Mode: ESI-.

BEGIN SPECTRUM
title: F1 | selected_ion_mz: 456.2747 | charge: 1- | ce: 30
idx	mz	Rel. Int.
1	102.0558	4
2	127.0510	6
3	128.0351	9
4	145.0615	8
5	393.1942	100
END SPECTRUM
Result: Tentative composition C27H38NO5-. A better scan would help confirm this. RT 5.8 min.

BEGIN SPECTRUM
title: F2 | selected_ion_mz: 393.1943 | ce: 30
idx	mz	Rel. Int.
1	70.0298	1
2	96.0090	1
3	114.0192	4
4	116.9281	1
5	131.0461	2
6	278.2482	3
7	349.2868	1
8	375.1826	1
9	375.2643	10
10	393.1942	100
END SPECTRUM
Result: No annotation. RT 5.9 min.

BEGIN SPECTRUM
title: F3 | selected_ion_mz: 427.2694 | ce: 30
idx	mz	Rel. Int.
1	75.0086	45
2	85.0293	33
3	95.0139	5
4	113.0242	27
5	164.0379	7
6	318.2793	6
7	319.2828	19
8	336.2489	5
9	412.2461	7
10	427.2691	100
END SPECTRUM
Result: Tentative composition C23H40NO4S-. The selected precursor is its M+1 isotope peak. Confidence 0.89. RT 5.8 min.

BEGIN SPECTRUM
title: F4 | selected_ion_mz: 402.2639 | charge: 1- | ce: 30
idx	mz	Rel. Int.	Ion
1	72.0453	7	C3H6NO-
2	74.0246	100	C2H4NO2-
3	118.0508	6	C4H8NO3-
4	296.2380	3
5	340.2267	10	C22H30NO2- (loss of C2H6O2)
6	358.2376	83	C22H32NO3- (loss of C2H4O)
7	359.2402	3
8	402.2658	4	C24H36NO4- precursor
END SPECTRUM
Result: Likely the lipid FA 20:5 amide of threonine (C24H37NO4, [M-H]-). Confidence 0.75. RT 5.8 min.

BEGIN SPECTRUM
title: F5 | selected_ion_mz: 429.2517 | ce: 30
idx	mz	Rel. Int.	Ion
1	74.0247	20	C2H4NO2-
2	79.9572	15
3	99.0562	28	C4H7N2O-
4	129.0666	24	C5H9N2O2-
5	141.0666	63	C6H9N2O2-
6	159.0768	21	C6H11N2O3-
7	173.0564	58	C6H9N2O4-
8	375.2655	19	C22H35N2O3- (loss of H3ClO)
9	393.2748	31	C22H37N2O4- (loss of HCl)
10	399.2851	100
END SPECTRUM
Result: Likely formula C22H38N2O4 ([M+Cl]-, ion C22H38ClN2O4-). Likely class: Carboxylic acids and derivatives. This ion alone may not settle the call. Confidence 0.89. The spectrum may be mixed. RT 5.8 min.

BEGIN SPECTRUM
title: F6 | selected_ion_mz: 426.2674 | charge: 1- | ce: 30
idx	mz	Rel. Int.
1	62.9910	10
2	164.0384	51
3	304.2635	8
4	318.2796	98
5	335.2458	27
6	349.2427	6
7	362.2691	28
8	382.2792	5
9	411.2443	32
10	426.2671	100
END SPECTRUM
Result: Unknown. RT 5.8 min.

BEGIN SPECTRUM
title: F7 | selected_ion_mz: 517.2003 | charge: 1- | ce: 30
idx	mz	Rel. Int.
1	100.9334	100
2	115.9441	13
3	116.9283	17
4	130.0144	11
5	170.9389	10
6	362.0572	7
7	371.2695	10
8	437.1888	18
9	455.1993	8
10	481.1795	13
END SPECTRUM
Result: Mass differences fit 2 H2O to 481.1795. RT 5.8 min.

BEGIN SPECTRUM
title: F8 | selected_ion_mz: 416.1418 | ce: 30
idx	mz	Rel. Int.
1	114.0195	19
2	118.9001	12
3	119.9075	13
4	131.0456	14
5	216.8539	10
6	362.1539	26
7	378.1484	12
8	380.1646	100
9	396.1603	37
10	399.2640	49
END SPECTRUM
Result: Mass differences fit HCl to 380.1646. RT 5.8 min.

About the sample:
Source: Mus musculus
Acquired on: Thermo Orbitrap Exploris 120
Preparation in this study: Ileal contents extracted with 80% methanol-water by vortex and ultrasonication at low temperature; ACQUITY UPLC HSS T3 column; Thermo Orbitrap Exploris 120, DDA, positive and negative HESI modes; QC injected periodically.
Treatment: saline control (gavage)
Time: 8 weeks
Extract: 80% methanol-water
Dose: 0 mg/kg
Strain: C57BL/6J
Material: ileal contents
Study: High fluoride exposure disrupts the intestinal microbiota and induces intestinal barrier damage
